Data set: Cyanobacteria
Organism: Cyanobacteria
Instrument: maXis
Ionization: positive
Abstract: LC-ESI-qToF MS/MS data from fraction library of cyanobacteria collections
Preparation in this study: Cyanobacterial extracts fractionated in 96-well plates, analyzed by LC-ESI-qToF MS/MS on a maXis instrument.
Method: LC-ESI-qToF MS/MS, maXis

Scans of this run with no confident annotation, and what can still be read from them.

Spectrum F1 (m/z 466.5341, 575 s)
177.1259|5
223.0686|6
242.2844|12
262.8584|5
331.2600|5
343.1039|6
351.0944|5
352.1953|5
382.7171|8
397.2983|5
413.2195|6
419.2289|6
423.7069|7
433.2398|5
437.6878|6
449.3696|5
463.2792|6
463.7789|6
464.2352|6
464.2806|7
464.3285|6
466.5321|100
Ion formula probably C32H68N+. A better scan would help confirm this.

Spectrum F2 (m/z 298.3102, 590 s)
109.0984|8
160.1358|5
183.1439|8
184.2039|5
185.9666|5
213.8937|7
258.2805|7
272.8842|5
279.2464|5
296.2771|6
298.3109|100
Ion formula probably C19H40NO+.

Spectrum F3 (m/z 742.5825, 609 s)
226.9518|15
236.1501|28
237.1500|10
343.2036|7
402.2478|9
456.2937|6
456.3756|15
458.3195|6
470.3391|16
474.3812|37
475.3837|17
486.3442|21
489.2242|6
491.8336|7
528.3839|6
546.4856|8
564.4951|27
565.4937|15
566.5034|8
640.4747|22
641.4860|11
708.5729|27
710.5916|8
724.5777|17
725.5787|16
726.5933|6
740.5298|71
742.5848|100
Ion formula probably C42H80NO9+.
Peak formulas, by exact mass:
236.1501 = C10H22NO5+
237.1500 = C14H21O3+
343.2036 = C25H27O+
402.2478 = C20H36NO7+
456.2937 = C24H42NO7+
474.3812 = C26H52NO6+
486.3442 = C26H48NO7+
528.3839 = C29H54NO7+
546.4856 = C35H64NO3+
564.4951 = C35H66NO4+
565.4937 = C39H65O2+
640.4747 = C36H66NO8+
724.5777 = C42H78NO8+ (loss of H2O)
742.5848 = precursor
